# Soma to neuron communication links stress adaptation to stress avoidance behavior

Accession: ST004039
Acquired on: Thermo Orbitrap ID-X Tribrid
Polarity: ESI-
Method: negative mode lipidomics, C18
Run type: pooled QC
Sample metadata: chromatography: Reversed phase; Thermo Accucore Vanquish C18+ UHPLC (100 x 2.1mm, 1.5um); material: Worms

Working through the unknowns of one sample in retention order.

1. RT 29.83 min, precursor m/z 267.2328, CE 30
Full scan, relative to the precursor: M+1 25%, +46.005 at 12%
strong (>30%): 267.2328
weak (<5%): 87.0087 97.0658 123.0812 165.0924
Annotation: Composition C17H31O2-; not identified further.

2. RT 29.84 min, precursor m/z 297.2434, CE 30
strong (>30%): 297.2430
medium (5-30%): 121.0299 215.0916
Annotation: Best ion formula, uncertain: C18H33O3-. A better scan would help confirm this. The spectrum may be mixed.

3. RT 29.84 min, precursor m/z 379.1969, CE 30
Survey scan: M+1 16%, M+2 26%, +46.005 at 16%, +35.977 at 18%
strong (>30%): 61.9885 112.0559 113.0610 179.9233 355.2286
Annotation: Best ion formula, uncertain: C17H31O9-. A better scan would help confirm this. Some main peaks are unassigned, so the spectrum may be mixed.
